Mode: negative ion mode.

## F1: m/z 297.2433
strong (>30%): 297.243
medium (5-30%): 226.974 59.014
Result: Ion formula C18H33O3-; adduct and structure open. This scan alone may not settle the call. Confidence 0.93. The spectrum may be mixed. RT = 1.4 min Collision energy 30.
Peak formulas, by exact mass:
  59.014 C2H3O2-
  297.243 C18H33O3- (precursor)

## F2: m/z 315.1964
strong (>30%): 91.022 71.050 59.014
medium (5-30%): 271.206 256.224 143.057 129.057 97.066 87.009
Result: Ion formula probably C20H27O3-. Confidence 0.62. The spectrum may be mixed. RT = 1.4 min Collision energy 30.
Possible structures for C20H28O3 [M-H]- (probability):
  Euniolide, C=C1C(=O)OC2CC(C)=CCCC(C)=CCCC3(C)OC3CC12 0.06
  CC1=CCCC2(C)OC2CCC(C)=CC2OC(=O)C(C)=C2CC1 0.04
  something else 0.90
Peak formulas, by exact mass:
  59.014 C2H3O2-
  71.050 C4H7O-
  87.009 C3H3O3-
  97.066 C6H9O-
  271.206 C19H27O-

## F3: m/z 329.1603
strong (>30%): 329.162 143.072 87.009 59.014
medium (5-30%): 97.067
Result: Ion formula C16H25O7-; adduct and structure open. This scan alone may not settle the call. Confidence 0.92. The spectrum may be mixed. RT = 1.4 min Collision energy 30.
Peak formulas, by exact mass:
  59.014 C2H3O2-
  87.009 C3H3O3-
  97.067 C6H9O-
  143.072 C7H11O3-
  329.162 C16H25O7- (precursor)

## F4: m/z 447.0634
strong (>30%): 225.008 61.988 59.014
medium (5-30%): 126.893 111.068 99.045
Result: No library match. Formula: undetermined. The spectrum may be mixed. RT = 1.4 min Collision energy 30.

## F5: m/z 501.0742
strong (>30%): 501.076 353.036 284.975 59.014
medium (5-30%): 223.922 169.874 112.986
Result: Likely metal adduct ion. Confidence 0.55. The spectrum may be mixed. RT = 1.4 min Collision energy 30.

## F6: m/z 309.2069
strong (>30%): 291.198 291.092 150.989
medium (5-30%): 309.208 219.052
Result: Ion formula probably C18H29O4-. This scan alone may not settle the call. Much of the strong signal is not assigned to this ion. The spectrum may be mixed. RT = 1.5 min Collision energy 30.

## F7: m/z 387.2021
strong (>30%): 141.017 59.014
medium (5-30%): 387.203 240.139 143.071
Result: Ion formula probably C19H31O8-. Confidence 0.90. The spectrum may be mixed. RT = 1.5 min Collision energy 30.
Peak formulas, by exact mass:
  59.014 C2H3O2-
  143.071 C7H11O3-
  387.203 C19H31O8- (precursor)

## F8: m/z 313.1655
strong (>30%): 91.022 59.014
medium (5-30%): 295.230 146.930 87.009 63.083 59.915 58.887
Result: Ion formula probably C16H25O6-. This scan alone may not settle the call. Much of the strong signal is not assigned to this ion. The spectrum may be mixed. RT = 1.5 min Collision energy 30.

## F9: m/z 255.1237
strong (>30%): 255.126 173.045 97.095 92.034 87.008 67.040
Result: Ion formula probably C13H19O5-. This scan alone may not settle the call. Confidence 0.88. The spectrum may be mixed. RT = 1.5 min Collision energy 30.
Peak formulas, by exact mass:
  87.008 C3H3O3-
  173.045 C7H9O5-
  255.126 C13H19O5- (precursor)

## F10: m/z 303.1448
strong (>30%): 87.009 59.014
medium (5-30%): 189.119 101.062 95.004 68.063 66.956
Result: Ion formula C14H23O7-; adduct and structure open. This scan alone may not settle the call. Confidence 0.96. The spectrum may be mixed. RT = 1.5 min Collision energy 30.
Peak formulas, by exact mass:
  59.014 C2H3O2-
  87.009 C3H3O3-

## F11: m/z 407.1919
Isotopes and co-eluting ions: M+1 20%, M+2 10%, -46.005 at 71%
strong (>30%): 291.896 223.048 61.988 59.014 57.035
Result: Ion formula probably C18H31O10-. RT = 1.5 min Collision energy 30.

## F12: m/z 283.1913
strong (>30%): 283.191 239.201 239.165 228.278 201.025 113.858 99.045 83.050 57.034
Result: Ion formula C16H27O4-; adduct and structure open. Confidence 0.94. The spectrum may be mixed. RT = 1.5 min Collision energy 30.
Peak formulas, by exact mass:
  57.034 C3H5O-
  83.050 C5H7O-
  99.045 C5H7O2-
  239.165 C14H23O3-
  239.201 C15H27O2-
  283.191 C16H27O4- (precursor)

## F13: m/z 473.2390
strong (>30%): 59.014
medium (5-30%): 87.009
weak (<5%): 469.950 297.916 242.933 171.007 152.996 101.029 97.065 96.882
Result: Ion formula probably C23H37O10-. Another ion of the same compound would help confirm this. Confidence 0.74. The spectrum may be mixed. RT = 1.5 min Collision energy 30.
Peak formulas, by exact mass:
  59.014 C2H3O2-
  87.009 C3H3O3-

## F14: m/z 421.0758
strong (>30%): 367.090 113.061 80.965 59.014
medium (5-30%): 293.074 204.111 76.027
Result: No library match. Candidate ion formulas, none certain: C14H26ClO8S2- (68% of fragment height). The spectrum may be mixed. RT = 1.5 min Collision energy 30.

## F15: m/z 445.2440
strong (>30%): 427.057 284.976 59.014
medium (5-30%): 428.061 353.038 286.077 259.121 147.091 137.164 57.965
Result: Ion formula probably C22H37O9-. Another ion of the same compound would help confirm this. Much of the strong signal is not assigned to this ion. The spectrum may be mixed. RT = 1.5 min Collision energy 30.

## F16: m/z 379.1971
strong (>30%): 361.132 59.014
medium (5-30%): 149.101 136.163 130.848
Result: Ion formula probably C17H31O9-. Another ion of the same compound would help confirm this. Much of the strong signal is not assigned to this ion. The spectrum may be mixed. RT = 1.5 min Collision energy 30.

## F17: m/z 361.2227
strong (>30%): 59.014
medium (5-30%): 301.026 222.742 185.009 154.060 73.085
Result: Ion formula probably C18H33O7-. Confidence 0.68. The spectrum may be mixed. RT = 1.5 min Collision energy 30.
Peak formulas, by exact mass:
  59.014 C2H3O2-

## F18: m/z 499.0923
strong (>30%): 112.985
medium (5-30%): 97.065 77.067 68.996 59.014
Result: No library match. Formula: undetermined. The spectrum may be mixed. RT = 1.5 min Collision energy 30.

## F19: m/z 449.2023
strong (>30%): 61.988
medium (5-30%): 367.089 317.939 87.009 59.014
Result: Ion formula C20H33O11-; adduct and structure open. Another ion of the same compound would help confirm this. Much of the strong signal is not assigned to this ion. The spectrum may be mixed. RT = 1.5 min Collision energy 30.

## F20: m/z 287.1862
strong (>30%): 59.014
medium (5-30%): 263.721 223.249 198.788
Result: C15H27O5-; most likely C15H28O5 as [M-H]-. No structure assigned. Confidence 0.77. The spectrum may be mixed. RT = 1.5 min Collision energy 30.
Peak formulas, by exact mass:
  59.014 C2H3O2-

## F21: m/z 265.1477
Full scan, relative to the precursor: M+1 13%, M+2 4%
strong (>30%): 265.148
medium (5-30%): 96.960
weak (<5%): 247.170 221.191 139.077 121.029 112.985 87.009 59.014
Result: [M-H]- of C12H26O4S; a weak lead is Dodecyl sulfate, CCCCCCCCCCCCOS(=O)(=O)O or something close to it. Likely class: Organic sulfuric acids and derivatives. Confidence 0.56. RT = 1.5 min Collision energy 30.
Possible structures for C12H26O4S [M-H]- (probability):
  Dodecyl sulfate, CCCCCCCCCCCCOS(=O)(=O)O 0.56
  something else 0.44
Peak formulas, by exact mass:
  59.014 C2H3O2-
  87.009 C3H3O3-
  96.960 HO4S-
  139.077 C8H11O2-
  265.148 C12H25O4S- (precursor)

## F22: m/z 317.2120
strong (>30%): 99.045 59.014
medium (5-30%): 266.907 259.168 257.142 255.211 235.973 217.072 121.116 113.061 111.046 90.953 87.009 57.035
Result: Ion formula probably C20H29O3-. Confidence 0.85. The spectrum may be mixed. RT = 1.5 min Collision energy 30.
Peak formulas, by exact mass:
  57.035 C3H5O-
  59.014 C2H3O2-
  87.009 C3H3O3-
  99.045 C5H7O2-
  111.046 C6H7O2-
  113.061 C6H9O2-

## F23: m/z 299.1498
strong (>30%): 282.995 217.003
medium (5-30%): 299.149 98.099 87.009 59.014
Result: Ion formula C15H23O6-; adduct and structure open. Another ion of the same compound would help confirm this. The spectrum may be mixed. RT = 1.5 min Collision energy 30.

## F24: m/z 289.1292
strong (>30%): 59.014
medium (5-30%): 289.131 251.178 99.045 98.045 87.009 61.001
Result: Ion formula probably C13H21O7-. Confidence 0.59. The spectrum may be mixed. RT = 1.5 min Collision energy 30.
Peak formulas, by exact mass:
  59.014 C2H3O2-
  87.009 C3H3O3-
  99.045 C5H7O2-
  289.131 C13H21O7- (precursor)

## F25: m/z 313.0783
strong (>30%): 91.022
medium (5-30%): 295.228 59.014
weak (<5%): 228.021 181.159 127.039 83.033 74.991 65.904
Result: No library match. Candidate ion formulas, none certain: C11H21O6S2- (59% of fragment height). The spectrum may be mixed. RT = 1.5 min Collision energy 30.

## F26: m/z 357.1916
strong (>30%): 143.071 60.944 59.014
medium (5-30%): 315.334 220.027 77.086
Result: Ion formula probably C18H29O7-. Confidence 0.76. The spectrum may be mixed. RT = 1.5 min Collision energy 30.
Peak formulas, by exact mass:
  59.014 C2H3O2-
  143.071 C7H11O3-

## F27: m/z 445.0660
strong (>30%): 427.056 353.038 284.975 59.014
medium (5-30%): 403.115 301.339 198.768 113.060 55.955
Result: Likely metal adduct ion. Confidence 0.51. The spectrum may be mixed. RT = 1.5 min Collision energy 30.

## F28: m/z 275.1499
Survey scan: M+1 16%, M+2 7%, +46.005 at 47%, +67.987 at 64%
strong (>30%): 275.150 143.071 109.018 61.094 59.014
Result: Ion formula probably C13H23O6-. Confidence 0.90. RT = 1.5 min Collision energy 30.
Peak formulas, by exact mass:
  59.014 C2H3O2-
  143.071 C7H11O3-
  275.150 C13H23O6- (precursor)

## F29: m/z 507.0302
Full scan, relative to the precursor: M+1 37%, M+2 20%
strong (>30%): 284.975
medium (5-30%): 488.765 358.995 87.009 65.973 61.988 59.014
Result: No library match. Formula: undetermined. RT = 1.5 min Collision energy 30.

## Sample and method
Organism: Caenorhabditis elegans
Acquired on: Thermo Orbitrap ID-X Tribrid
Preparation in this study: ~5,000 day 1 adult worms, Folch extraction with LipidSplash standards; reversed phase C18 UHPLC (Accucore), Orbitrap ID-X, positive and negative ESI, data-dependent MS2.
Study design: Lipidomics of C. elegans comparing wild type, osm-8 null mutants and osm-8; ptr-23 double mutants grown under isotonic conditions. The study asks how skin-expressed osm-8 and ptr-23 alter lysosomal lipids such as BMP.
Sample: medium: NGM plates with OP50, 51 mM NaCl; genotype: wild type; material: whole worms (day 1 adults); method: negative mode lipidomics, C18; time: day 1 adult
Project: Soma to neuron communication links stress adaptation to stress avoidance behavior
